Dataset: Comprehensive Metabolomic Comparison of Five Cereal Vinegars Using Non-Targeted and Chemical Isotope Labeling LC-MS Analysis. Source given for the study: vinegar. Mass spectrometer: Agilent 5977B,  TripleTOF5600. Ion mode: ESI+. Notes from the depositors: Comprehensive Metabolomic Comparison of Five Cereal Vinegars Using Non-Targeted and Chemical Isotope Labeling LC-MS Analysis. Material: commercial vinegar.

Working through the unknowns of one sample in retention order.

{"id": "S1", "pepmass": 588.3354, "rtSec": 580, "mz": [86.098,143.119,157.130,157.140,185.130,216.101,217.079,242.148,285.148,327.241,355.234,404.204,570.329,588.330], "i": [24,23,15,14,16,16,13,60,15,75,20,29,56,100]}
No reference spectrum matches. Candidate ion formulas, none certain: C28H47N5NaO7+ (score 0.18, explains 82%). Mass differences fit H2O to 570.329. Fragments with one fitting formula: 143.119 C7H15N2O+.

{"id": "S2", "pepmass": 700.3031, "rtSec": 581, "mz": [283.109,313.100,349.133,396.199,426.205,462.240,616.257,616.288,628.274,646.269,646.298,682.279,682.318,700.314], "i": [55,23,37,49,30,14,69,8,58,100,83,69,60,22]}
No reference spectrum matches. No confident formula.

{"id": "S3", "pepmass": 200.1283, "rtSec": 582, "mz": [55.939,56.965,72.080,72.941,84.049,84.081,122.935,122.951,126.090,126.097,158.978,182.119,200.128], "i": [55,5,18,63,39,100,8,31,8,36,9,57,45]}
Ion formula C10H18NO3+; adduct and structure open.

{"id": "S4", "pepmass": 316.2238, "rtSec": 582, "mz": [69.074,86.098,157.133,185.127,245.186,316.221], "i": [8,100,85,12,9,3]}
Ion formula C15H30N3O4+; adduct and structure open. A better scan would help confirm this. Much of the strong signal is not assigned to this ion.

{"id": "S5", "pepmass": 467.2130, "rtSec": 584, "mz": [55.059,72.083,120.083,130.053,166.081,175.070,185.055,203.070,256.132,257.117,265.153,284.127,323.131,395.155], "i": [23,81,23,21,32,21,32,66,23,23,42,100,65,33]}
Ion formula probably C21H31N4O8+. Likely class: Polypeptides.
Peak formulas, by exact mass: 130.053: C8H6N2+•; 203.070: C12H11O3+; 257.117: C16H17O3+

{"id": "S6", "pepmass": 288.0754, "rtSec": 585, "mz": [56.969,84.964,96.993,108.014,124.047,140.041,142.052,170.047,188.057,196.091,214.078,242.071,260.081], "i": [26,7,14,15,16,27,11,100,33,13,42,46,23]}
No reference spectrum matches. No confident formula. Mass differences fit CO to 260.081, CH2O2 to 242.071.

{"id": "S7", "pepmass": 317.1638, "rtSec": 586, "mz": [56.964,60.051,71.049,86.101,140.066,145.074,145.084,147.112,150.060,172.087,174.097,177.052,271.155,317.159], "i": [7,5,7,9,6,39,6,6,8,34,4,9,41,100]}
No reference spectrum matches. No confident formula. Fragments with one fitting formula: 71.049 C4H7O+.

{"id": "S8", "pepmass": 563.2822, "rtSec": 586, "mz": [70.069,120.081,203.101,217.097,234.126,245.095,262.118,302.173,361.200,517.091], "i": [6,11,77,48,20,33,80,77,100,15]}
Ion formula probably C26H39N6O8+.
Chance of each structure for C26H38N6O8 [M+H]+: CC(C)C(NC(=O)C(Cc1ccccc1)NC(=O)C(N)CC(N)=O)C(=O)NC(CO)C(=O)N1CCCC1C(=O)O (in silico) (0.12); none of these (0.88)
Peak formulas, by exact mass: 120.081: C8H10N+; 217.097: C12H13N2O2+; 234.126: C14H18O3+•; 262.118: C13H16N3O3+

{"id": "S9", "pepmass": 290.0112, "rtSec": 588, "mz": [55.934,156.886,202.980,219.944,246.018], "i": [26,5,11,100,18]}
Likely inorganic or metal-containing ion.

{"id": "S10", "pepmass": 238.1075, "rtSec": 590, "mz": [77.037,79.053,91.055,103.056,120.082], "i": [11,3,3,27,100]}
Ion formula C12H16NO4+; adduct and structure open. A better scan would help confirm this. Much of the strong signal is not assigned to this ion.

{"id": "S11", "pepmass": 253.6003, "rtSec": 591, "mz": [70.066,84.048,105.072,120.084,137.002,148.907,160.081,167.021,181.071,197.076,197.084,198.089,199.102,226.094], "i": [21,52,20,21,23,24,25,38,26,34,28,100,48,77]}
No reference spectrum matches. No confident formula.

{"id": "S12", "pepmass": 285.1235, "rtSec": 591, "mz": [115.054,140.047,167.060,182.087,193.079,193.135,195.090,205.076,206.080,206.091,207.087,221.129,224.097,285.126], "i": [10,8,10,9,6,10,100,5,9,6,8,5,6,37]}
C16H17N2O3+; most likely C16H16N2O3 as [M+H]+. No structure assigned.
Peak formulas, by exact mass: 115.054: C9H7+; 167.060: C11H7N2+; 195.090: C10H13NO3+•; 205.076: C14H9N2+; 285.126: precursor

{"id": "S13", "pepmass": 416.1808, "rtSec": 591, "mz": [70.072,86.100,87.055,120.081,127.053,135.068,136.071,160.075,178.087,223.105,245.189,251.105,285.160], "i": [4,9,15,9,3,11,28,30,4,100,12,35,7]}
[M+H]+ of C21H25N3O6; probably Ser-Tyr-Phe, NC(CO)C(=O)NC(Cc1ccc(O)cc1)C(=O)NC(Cc1ccccc1)C(=O)O or a near isomer.
Chance of each structure for C21H25N3O6 [M+H]+: Ser-Tyr-Phe, NC(CO)C(=O)NC(Cc1ccc(O)cc1)C(=O)NC(Cc1ccccc1)C(=O)O (0.70); Ser-Phe-Tyr, NC(CO)C(=O)NC(Cc1ccccc1)C(=O)NC(Cc1ccc(O)cc1)C(=O)O (0.03); none of these (0.27)
Peak formulas, by exact mass: 87.055: C3H7N2O+; 120.081: C8H10N+; 135.068: C8H9NO+•; 136.071: C3H10N3O3+; 160.075: C10H10NO+; 251.105: C15H13N3O+•; 285.160: C17H21N2O2+

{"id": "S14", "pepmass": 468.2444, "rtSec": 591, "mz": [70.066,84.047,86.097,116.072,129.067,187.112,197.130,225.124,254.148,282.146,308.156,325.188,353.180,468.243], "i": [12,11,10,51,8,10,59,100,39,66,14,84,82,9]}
C21H34N5O7+; most likely C21H33N5O7 as [M+H]+. No structure assigned. A better scan would help confirm this.
Chance of each structure for C21H33N5O7 [M+H]+: CCC(C)C(NC(=O)C(CCC(N)=O)NC(=O)C1CCC(=O)N1)C(=O)N1CCCC1C(=O)O (in silico) (0.14); none of these (0.86)
Peak formulas, by exact mass: 70.066: C4H8N+; 86.097: C5H12N+; 116.072: C5H10NO2+; 187.112: C13H15O+; 197.130: C10H17N2O2+; 225.124: C11H17N2O3+; 282.146: C13H20N3O4+; 308.156: C10H22N5O6+; 325.188: C15H25N4O4+; 468.243: precursor

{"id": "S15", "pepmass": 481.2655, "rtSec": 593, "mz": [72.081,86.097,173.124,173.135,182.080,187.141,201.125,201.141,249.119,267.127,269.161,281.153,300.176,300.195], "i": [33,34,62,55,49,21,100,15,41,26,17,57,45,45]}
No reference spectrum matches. No confident formula. Fragments with one fitting formula: 86.097 C5H12N+, 72.081 C4H10N+. Often a marker: 86.097 (leucine or isoleucine immonium); isomers are possible.

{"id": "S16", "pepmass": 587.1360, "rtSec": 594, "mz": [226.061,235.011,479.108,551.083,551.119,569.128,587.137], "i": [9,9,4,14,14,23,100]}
[M+Na]+ of C26H28O14; a weak lead is Schaftoside, O=c1cc(-c2ccc(O)cc2)oc2c(C3OCC(O)C(O)C3O)c(O)c(C3OC(CO)C(O)C(O)C3O)c(O)c12 or something close to it.
Chance of each structure for C26H28O14 [M+Na]+: Schaftoside, O=c1cc(-c2ccc(O)cc2)oc2c(C3OCC(O)C(O)C3O)c(O)c(C3OC(CO)C(O)C(O)C3O)c(O)c12 (0.34); Apigenin 6-C-glucoside 8-C-arabinoside, O=c1cc(-c2ccc(O)cc2)oc2c(C3OC(CO)C(O)C3O)c(O)c(C3OC(CO)C(O)C(O)C3O)c(O)c12 (0.05); none of these (0.61)
Peak formulas, by exact mass: 226.061: C12H11NaO3+•; 569.128: C26H26NaO13+; 587.137: precursor

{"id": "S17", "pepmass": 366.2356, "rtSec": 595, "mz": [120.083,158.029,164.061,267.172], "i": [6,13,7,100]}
Ion formula probably C17H33N3NaO4+.
Chance of each structure for C17H33N3O4 [M+Na]+: Val-Ile-Ile, CCC(C)C(NC(=O)C(NC(=O)C(N)C(C)C)C(C)CC)C(=O)O (0.15); Val-Leu-Ile, CCC(C)C(NC(=O)C(CC(C)C)NC(=O)C(N)C(C)C)C(=O)O (0.04); Val-Ile-Leu, CCC(C)C(NC(=O)C(N)C(C)C)C(=O)NC(CC(C)C)C(=O)O (0.04); Ile-Val-Leu, CCC(C)C(N)C(=O)NC(C(=O)NC(CC(C)C)C(=O)O)C(C)C (0.03); none of these (0.74)

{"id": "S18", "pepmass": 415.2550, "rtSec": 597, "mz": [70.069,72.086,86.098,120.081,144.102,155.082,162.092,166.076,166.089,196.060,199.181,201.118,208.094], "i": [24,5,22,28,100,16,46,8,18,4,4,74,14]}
C19H35N4O6+; most likely C19H34N4O6 as [M+H]+. No structure assigned. A better scan would help confirm this.
Peak formulas, by exact mass: 120.081: C8H10N+; 144.102: C7H14NO2+; 155.082: C7H11N2O2+; 162.092: C10H12NO+; 196.060: C9H10NO4+; 199.181: C11H23N2O+; 208.094: C6H14N3O5+

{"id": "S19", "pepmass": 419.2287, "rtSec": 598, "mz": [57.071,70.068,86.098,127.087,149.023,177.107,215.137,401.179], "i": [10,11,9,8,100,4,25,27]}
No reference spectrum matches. No confident formula. Fragments with one fitting formula: 127.087 C6H11N2O+, 57.071 C4H9+.

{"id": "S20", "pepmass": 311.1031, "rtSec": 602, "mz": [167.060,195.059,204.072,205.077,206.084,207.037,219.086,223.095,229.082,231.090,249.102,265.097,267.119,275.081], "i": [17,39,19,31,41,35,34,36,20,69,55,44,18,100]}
Ion formula probably C17H15N2O4+.
Peak formulas, by exact mass: 167.060: C11H7N2+; 205.077: C14H9N2+; 206.084: C14H10N2+•; 231.090: C13H13NO3+•; 249.102: C16H13N2O+; 265.097: C16H13N2O2+; 275.081: C17H11N2O2+

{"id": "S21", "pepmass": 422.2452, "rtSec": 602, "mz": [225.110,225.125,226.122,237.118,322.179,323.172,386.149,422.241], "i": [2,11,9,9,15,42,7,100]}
C19H34N4NaO5+; most likely C19H34N4O5 as [M+Na]+. No structure assigned. Likely class: Polypeptides. The selected precursor is its M+1 isotope peak.

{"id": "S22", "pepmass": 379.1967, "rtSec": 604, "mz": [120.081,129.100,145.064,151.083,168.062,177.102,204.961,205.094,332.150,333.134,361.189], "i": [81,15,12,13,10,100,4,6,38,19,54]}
Ion formula probably C18H27N4O5+.
Peak formulas, by exact mass: 120.081: C8H10N+; 145.064: C8H7N3+•; 168.062: C3H10N3O5+; 177.102: C10H13N2O+; 205.094: C6H13N4O4+; 333.134: C16H19N3O5+•; 361.189: C18H25N4O4+

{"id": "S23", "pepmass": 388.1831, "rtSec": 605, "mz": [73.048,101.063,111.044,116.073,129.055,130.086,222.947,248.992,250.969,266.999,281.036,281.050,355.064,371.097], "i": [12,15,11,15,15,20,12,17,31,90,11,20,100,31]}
Ion formula C18H27N3NaO5+; adduct and structure open. Another ion of the same compound would help confirm this. Much of the strong signal is not assigned to this ion.

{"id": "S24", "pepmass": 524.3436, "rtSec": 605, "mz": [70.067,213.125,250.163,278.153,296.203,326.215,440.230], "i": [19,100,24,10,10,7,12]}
Ion formula probably C26H46N5O6+.
Peak formulas, by exact mass: 213.125: C10H17N2O3+

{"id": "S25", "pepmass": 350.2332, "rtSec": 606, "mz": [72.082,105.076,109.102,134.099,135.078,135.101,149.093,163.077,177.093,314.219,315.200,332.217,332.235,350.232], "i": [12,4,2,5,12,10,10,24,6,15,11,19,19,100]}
Ion formula probably C20H32NO4+. A better scan would help confirm this.

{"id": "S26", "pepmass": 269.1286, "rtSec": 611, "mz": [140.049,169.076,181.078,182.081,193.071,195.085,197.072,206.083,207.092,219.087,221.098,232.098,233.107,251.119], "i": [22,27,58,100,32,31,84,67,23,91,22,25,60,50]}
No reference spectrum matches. No confident formula. Mass differences fit H2O to 251.119, 2 H2O to 233.107.

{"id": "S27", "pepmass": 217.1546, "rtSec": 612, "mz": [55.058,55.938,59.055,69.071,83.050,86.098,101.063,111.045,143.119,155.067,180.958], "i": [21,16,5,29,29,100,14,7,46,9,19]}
Ion formula probably C10H21N2O3+. This spectrum alone may not be enough to confirm it.

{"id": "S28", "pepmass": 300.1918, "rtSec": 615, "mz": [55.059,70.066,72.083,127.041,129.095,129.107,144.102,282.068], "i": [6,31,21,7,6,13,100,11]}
Ion formula probably C14H26N3O4+.
Peak formulas, by exact mass: 70.066: C4H8N+; 144.102: C7H14NO2+

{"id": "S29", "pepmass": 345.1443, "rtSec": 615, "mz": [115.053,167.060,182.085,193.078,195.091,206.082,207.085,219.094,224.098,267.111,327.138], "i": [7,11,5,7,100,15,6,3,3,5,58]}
Ion formula probably C18H21N2O5+. A better scan would help confirm this.
Peak formulas, by exact mass: 167.060: C11H7N2+; 195.091: C13H11N2+; 206.082: C11H12NO3+
